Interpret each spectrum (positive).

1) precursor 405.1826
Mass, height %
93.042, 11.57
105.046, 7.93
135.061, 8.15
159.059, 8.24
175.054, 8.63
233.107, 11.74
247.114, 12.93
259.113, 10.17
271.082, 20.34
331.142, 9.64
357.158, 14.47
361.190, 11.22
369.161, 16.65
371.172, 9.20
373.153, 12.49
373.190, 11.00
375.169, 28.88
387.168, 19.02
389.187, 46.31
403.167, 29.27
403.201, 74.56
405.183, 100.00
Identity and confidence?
Tentative composition C24H25N2O4+. This scan alone may not settle the call. Retention 94 s.

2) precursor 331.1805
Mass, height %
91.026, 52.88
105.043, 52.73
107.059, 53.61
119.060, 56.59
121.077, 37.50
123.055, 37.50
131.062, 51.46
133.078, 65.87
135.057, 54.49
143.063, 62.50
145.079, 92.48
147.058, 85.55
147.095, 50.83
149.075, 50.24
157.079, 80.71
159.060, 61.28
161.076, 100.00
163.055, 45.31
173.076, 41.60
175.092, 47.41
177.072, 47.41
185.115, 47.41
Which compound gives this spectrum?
Low-mass fragments fit 123.055 C6H7N2O+, 119.060 C7H7N2+. Retention 99 s.

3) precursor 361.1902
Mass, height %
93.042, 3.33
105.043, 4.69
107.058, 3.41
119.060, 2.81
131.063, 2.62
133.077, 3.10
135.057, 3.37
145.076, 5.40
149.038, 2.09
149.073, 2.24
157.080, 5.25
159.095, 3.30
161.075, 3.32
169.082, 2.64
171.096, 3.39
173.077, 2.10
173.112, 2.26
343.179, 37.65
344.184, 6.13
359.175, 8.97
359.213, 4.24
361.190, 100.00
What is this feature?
Tentative composition C21H26N2NaO2+. Retention 102 s.
Peak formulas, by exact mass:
- 93.042 C3H6N2Na+
- 107.058 C4H8N2Na+
- 119.060 C7H7N2+
- 343.179 C21H24N2NaO+ loss of H2O
- 361.190 C21H26N2NaO2+ precursor

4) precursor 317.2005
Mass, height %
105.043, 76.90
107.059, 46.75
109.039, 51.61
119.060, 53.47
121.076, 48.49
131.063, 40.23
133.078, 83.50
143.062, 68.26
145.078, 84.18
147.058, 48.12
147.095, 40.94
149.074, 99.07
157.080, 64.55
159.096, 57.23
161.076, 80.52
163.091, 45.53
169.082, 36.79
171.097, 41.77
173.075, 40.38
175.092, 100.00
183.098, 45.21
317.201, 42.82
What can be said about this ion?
Low-mass fragments fit 119.060 C7H7N2+. Retention 105 s.

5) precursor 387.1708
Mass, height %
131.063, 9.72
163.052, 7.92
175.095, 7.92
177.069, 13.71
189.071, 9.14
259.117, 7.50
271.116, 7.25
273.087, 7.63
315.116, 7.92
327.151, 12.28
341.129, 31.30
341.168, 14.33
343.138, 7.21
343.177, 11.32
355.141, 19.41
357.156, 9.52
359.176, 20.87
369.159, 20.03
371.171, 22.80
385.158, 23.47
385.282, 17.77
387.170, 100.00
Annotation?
Tentative composition C24H23N2O3+. Retention 112 s.

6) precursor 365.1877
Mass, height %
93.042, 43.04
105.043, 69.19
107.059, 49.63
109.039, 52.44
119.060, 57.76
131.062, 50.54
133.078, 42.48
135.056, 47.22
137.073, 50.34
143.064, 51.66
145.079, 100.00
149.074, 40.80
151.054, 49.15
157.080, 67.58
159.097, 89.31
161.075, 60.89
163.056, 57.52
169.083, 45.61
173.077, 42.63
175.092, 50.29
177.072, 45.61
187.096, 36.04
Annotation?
Low-mass fragments fit 119.060 C7H7N2+, 109.039 C5H5N2O+. Retention 116 s.

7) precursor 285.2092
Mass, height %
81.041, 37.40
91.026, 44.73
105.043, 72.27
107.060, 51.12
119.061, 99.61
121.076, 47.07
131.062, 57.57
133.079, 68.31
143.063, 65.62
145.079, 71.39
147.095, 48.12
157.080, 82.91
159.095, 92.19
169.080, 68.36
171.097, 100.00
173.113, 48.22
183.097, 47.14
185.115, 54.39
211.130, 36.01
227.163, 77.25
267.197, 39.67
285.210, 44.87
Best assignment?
Low-mass fragments fit 119.061 C7H7N2+, 107.060 C6H7N2+. Retention 118 s.

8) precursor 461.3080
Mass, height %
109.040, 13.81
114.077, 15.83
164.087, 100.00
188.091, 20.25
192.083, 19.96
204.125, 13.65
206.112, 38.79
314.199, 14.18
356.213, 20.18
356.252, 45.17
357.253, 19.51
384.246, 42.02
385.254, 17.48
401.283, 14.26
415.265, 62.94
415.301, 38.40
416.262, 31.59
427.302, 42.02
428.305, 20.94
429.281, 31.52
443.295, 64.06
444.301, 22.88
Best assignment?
Neutral losses: CH4O to 429.281, CH2O2 to 415.301, C2H6O to 415.265. Low-mass fragments fit 109.040 C5H5N2O+. Retention 128 s.

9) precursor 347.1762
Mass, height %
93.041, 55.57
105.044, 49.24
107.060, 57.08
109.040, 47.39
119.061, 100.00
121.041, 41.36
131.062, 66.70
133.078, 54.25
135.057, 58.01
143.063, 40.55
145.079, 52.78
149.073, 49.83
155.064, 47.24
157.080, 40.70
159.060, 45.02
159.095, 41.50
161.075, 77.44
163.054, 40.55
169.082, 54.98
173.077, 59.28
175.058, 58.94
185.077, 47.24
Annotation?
Low-mass fragments fit 109.040 C5H5N2O+. Retention 130 s.

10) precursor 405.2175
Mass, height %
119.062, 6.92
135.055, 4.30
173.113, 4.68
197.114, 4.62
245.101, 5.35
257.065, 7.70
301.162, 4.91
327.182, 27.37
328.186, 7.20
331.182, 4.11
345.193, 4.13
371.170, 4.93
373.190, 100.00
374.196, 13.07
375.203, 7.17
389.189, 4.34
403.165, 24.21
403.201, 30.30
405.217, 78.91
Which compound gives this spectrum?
Neutral losses: CH4O to 373.190. Candidate ion formulas, none certain: C17H33N4O5S+ (54% of fragment height). Retention 133 s.

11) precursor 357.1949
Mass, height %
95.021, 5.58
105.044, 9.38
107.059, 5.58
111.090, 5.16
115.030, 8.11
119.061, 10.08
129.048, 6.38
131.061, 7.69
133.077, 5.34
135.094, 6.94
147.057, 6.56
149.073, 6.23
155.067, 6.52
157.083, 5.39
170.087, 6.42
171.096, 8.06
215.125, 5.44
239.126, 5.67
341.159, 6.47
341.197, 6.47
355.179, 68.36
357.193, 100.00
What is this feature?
No annotation. Retention 141 s.

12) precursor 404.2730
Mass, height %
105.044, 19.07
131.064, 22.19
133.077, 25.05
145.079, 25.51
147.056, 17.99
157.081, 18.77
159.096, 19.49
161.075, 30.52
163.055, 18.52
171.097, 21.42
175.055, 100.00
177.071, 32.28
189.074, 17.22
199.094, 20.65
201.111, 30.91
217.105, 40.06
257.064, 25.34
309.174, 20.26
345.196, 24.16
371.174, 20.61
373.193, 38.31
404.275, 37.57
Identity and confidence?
Low-mass fragments fit 163.055 C13H7+, 105.044 C6H5N2+. Retention 144 s.

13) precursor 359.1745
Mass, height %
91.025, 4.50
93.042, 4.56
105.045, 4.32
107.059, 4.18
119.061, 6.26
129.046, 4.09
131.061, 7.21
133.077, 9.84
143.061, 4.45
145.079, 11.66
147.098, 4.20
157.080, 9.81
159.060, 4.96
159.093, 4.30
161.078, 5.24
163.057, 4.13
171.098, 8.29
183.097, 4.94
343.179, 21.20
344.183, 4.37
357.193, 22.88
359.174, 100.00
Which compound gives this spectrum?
Low-mass fragments fit 143.061 C9H7N2+, 105.045 C6H5N2+. Retention 144 s.

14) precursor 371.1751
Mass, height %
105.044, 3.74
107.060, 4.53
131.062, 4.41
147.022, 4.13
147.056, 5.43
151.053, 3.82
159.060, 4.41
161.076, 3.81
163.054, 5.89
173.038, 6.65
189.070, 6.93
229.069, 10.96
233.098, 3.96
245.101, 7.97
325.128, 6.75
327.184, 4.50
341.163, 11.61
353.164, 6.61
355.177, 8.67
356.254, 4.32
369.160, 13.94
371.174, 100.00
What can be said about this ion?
Neutral losses: H2O to 353.164, CH2O to 341.163, CO2 to 327.184. Low-mass fragments fit 107.060 C6H7N2+, 105.044 C6H5N2+. Candidate ion formulas, none certain: C16H27N4O4S+ (58% of fragment height). Retention 147 s.

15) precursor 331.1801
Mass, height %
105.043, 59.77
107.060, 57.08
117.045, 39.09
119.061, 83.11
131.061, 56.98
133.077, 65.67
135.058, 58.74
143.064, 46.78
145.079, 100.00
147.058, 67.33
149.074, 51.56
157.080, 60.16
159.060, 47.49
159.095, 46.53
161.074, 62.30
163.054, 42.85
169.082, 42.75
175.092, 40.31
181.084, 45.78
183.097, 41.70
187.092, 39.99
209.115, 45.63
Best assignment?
Low-mass fragments fit 119.061 C7H7N2+, 117.045 C7H5N2+. Retention 149 s.

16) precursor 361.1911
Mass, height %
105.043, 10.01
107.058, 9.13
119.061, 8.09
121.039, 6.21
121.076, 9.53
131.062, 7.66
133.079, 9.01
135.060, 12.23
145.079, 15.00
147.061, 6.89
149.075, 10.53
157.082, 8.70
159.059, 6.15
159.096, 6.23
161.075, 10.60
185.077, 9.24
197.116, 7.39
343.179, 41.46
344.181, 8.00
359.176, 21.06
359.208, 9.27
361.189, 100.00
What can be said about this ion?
Tentative composition C21H26N2NaO2+. Retention 153 s.

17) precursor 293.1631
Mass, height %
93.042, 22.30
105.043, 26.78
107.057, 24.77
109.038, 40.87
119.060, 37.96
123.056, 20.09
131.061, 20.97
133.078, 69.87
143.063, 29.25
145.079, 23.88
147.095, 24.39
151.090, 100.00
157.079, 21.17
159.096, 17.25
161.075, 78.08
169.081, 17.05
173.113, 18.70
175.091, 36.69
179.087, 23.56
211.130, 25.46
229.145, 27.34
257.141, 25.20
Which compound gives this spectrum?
Neutral losses: 2 H2O to 257.141. Low-mass fragments fit 123.056 C6H7N2O+, 119.060 C7H7N2+. Retention 156 s.

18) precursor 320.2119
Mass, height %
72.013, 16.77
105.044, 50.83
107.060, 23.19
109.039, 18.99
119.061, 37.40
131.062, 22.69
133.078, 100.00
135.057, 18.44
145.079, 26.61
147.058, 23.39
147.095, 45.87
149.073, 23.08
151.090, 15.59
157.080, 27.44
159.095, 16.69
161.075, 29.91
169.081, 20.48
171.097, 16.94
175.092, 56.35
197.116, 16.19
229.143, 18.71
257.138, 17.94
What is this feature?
Low-mass fragments fit 119.061 C7H7N2+. Retention 157 s.

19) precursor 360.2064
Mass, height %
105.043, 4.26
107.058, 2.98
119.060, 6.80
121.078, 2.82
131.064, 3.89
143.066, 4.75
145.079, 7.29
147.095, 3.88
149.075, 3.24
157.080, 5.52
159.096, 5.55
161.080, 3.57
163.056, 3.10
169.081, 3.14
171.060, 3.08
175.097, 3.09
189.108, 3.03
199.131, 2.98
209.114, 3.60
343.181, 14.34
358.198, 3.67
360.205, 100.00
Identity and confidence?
Low-mass fragments fit 119.060 C7H7N2+. Retention 162 s.

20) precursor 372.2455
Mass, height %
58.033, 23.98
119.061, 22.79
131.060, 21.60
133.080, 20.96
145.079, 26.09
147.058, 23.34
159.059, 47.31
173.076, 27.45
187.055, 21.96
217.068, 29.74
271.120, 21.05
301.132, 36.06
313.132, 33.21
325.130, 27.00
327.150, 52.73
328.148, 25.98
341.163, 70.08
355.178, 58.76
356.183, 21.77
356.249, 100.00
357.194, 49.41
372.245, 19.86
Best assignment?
No annotation. Retention 163 s.

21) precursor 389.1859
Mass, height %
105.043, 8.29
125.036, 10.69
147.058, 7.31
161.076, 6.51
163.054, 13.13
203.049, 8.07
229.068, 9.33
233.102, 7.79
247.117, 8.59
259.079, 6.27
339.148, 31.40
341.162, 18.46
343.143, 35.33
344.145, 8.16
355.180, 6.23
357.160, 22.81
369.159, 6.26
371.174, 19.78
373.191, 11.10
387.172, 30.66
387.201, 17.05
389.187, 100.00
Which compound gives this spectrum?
Neutral losses: H2O to 371.174, CH4O to 357.160, C2H6O to 343.143. Retention 167 s.

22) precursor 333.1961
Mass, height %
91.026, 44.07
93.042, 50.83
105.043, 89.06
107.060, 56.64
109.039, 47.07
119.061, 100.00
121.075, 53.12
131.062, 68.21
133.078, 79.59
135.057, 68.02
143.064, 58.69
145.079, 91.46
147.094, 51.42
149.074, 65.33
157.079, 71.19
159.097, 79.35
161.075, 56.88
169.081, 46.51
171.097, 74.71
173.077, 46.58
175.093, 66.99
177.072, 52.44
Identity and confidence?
Low-mass fragments fit 119.061 C7H7N2+, 107.060 C6H7N2+. Retention 169 s.

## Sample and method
Organism or sample type: Sarcophyton glaucum
Mass spectrometer: maXis
Study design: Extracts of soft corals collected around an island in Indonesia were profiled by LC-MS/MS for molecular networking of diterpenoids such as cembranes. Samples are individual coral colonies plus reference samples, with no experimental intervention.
Material: soft coral, dried
Method: C18 reverse phase, ESI positive, maXis
Setting: marine, 5-30 m depth
Extract: dichloromethane-methanol (1:1)
Study: Indonesian Marine Soft Coral in Sabang Island 2020
Accession: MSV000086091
